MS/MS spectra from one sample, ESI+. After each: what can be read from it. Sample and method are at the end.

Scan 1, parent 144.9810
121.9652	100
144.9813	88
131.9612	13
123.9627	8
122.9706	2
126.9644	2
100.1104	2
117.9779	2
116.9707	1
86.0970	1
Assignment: Likely inorganic or metal-containing ion. Retention time: 14.1 min.

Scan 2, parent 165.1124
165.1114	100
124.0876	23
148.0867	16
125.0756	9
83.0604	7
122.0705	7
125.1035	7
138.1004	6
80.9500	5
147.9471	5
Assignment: Ion formula probably C8H13N4+. This scan alone may not settle the call. Retention time: 14.6 min.

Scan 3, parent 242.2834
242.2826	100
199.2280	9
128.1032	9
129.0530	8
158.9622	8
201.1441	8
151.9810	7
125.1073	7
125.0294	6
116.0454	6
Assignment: The ion is C16H36N+. Retention time: 13.8 min.

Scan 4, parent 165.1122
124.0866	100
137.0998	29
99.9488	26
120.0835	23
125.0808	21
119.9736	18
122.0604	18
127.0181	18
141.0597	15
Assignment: Low-mass fragments fit 125.0808 C5H9N4+. No formula scored well. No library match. Retention time: 14.5 min.

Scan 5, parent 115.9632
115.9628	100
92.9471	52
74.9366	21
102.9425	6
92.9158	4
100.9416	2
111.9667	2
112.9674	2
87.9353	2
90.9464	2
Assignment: Likely inorganic or metal-containing ion. Retention time: 14.7 min.

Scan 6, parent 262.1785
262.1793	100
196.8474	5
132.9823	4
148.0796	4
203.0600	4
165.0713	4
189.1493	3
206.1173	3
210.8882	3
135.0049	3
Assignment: Ion formula probably C16H24NO2+. This scan alone may not settle the call. Retention time: 13.8 min.

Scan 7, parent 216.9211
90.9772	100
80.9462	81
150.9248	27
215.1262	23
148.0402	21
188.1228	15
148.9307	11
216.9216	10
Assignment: Likely inorganic or metal-containing ion. Retention time: 14.4 min.

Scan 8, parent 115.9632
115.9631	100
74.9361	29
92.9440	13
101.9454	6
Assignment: Likely inorganic or metal-containing ion. This scan alone may not settle the call. Retention time: 14.7 min.

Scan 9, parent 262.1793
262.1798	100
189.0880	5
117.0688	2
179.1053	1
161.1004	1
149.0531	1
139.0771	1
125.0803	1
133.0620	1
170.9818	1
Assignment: C16H24NO2+; most likely C16H23NO2 as [M+H]+. No structure assigned. Retention time: 14.6 min.

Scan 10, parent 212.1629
130.0848	100	C6H12NO2+ (C6H10 lost)
212.1638	75	C12H22NO2+ precursor
170.1911	27
131.0892	10
82.9427	8
86.0943	7
97.0965	6
195.1263	6
145.0426	5
Assignment: Ion formula probably C12H22NO2+. This scan alone may not settle the call. Retention time: 14.4 min.
Candidates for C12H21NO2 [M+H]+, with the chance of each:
  1-cyclohexylpiperidine-2-carboxylic acid, O=C(O)C1CCCCN1C1CCCCC1 0.17
  1-(cyclohexylamino)cyclopentane-1-carboxylic acid, O=C(O)C1(NC2CCCCC2)CCCC1 0.14
  cyclohexyl piperidine-2-carboxylate, O=C(OC1CCCCC1)C1CCCCN1 0.04
  other 0.65

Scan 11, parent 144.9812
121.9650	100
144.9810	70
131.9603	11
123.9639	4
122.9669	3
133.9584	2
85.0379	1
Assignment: Likely inorganic or metal-containing ion. Retention time: 14.7 min.

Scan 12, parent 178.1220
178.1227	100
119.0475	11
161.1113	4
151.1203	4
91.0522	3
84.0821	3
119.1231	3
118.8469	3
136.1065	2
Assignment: The ion is C11H16NO+. Retention time: 14.6 min.

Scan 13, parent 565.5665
565.5676	100	C36H73N2O2+ precursor
310.3088	64	C20H40NO+
282.2784	62	C18H36NO+
327.3360	23	C20H43N2O+
281.2954	23	C18H37N2+
311.3116	20
299.2997	14
309.3276	8
300.3115	5
562.3314	5
Assignment: Likely N-[2-(hexadecanoylamino)ethyl]octadecanamide, CCCCCCCCCCCCCCCCCC(=O)NCCNC(=O)CCCCCCCCCCCCCCC or a close isomer (C36H72N2O2, [M+H]+). Likely class: Fatty Acyls. This scan alone may not settle the call. Retention time: 14.3 min.
Candidates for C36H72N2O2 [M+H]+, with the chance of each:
  N-[2-(hexadecanoylamino)ethyl]octadecanamide, CCCCCCCCCCCCCCCCCC(=O)NCCNC(=O)CCCCCCCCCCCCCCC 0.73
  other 0.27

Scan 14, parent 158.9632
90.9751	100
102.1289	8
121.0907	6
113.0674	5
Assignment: Reads as salt cluster ion (C2H2O4Na3+). This scan alone may not settle the call. Retention time: 14.5 min.

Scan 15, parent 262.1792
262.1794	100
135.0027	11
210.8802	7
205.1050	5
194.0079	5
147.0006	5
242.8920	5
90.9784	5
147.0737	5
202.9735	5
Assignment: Ion formula probably C16H24NO2+. Retention time: 14.4 min.

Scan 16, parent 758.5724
184.0727	100	C5H15NO4P+
758.5696	22	C42H81NO8P+ precursor
755.5472	19
146.9796	8
756.4811	7
756.9956	7
754.5355	7
756.5362	6
696.4655	5
549.4844	4	C35H65O4+
Assignment: C42H81NO8P+; most likely C42H80NO8P as [M+H]+. No structure assigned. Likely class: Glycerophospholipids. Retention time: 14.6 min.

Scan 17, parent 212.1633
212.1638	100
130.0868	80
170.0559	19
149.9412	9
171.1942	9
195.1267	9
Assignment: The ion is C12H22NO2+. This scan alone may not settle the call. Retention time: 13.8 min.

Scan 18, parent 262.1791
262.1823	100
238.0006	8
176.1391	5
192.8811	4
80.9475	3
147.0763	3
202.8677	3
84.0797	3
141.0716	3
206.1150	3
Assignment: Losses from the precursor: C4H8 to 206.1150. Low-mass fragments fit 84.0797 C5H10N+. No formula scored well. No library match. Retention time: 13.8 min.

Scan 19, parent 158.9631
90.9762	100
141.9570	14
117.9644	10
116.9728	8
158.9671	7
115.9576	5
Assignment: Reads as salt cluster ion (C2H2O4Na3+). This scan alone may not settle the call. Retention time: 14.7 min.

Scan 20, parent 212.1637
130.0851	100	C6H12NO2+ (C6H10 lost)
212.1634	52	C12H22NO2+ precursor
170.1839	10
84.0431	9	C4H6NO+
105.0925	9
153.1582	8
86.0971	7
145.0759	7
84.0796	6	C5H10N+
195.1179	6
Assignment: C12H22NO2+; most likely C12H21NO2 as [M+H]+. No structure assigned. Retention time: 14.4 min.

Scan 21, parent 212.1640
212.1635	100	C12H22NO2+ precursor
130.0849	91	C6H12NO2+ (C6H10 lost)
170.1891	15
195.1165	9
131.0786	8
131.0248	8
193.0079	7
153.1650	6
82.9392	6
Assignment: C12H22NO2+; most likely C12H21NO2 as [M+H]+. No structure assigned. This scan alone may not settle the call. Retention time: 13.8 min.
Candidates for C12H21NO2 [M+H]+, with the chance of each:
  1-(cyclohexylamino)cyclopentane-1-carboxylic acid, O=C(O)C1(NC2CCCCC2)CCCC1 0.13
  cyclohexyl piperidine-2-carboxylate, O=C(OC1CCCCC1)C1CCCCN1 0.04
  cyclohexyl piperidine-1-carboxylate, O=C(OC1CCCCC1)N1CCCCC1 0.03
  other 0.80

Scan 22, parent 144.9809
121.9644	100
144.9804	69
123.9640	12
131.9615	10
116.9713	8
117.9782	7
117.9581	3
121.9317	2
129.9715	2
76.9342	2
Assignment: Likely inorganic or metal-containing ion. Retention time: 14.7 min.

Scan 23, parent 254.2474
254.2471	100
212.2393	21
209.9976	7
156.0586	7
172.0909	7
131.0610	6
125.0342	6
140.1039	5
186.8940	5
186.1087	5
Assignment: Ion formula probably C16H32NO+. This scan alone may not settle the call. Retention time: 14.5 min.

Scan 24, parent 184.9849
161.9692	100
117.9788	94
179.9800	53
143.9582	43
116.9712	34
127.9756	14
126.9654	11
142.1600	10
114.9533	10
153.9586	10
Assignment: Likely inorganic or metal-containing ion. Retention time: 14.7 min.

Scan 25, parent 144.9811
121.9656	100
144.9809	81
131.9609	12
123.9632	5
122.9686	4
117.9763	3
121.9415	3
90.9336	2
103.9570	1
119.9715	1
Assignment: Likely inorganic or metal-containing ion. Retention time: 14.2 min.

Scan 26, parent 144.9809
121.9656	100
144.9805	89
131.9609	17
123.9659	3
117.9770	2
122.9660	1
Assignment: Likely inorganic or metal-containing ion. Retention time: 14.2 min.

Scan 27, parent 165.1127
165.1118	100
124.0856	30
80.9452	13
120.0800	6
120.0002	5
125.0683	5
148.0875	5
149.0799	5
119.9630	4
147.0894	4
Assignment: Ion formula probably C8H13N4+. Retention time: 14.0 min.

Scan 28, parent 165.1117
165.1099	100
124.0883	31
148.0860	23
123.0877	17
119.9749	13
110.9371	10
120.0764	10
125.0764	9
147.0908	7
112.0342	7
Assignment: Ion formula probably C6H14N4Na+. The call may need more than this one scan. Retention time: 14.6 min.

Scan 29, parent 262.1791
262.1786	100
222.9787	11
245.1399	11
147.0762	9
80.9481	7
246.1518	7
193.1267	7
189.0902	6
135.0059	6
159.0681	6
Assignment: Ion formula probably C16H24NO2+. Retention time: 14.4 min.

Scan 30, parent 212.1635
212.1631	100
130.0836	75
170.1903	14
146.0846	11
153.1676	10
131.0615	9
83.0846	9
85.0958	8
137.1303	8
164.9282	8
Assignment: The ion is C12H22NO2+. This scan alone may not settle the call. Retention time: 14.4 min.

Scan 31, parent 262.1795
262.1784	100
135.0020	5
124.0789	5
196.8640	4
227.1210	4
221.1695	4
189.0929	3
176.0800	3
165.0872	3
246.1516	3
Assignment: Ion formula probably C16H24NO2+. Retention time: 14.4 min.

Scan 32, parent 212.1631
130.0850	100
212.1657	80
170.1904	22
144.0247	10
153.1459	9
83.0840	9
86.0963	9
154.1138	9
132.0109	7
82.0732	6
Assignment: Low-mass fragments fit 86.0963 C5H12N+. Ranked ion formulas (unconfirmed): C12H22NO2+ 0.26. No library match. Retention time: 13.9 min.

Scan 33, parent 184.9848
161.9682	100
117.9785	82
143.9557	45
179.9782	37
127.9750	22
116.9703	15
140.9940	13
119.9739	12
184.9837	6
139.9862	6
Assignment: Likely inorganic or metal-containing ion. Retention time: 14.7 min.

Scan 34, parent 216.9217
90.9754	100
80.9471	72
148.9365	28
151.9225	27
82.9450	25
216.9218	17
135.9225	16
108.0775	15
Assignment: Reads as salt cluster ion (C2H2O4ClNa4+). Retention time: 14.4 min.

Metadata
Organism: Mus musculus
MS platform: Bruker impact HD (Q-TOF)
Sample metadata: time: embryonic day 15.5
Data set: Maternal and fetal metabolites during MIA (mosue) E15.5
Tags: pregnancy, microbiome, fetomaternal, E15.5
Accession: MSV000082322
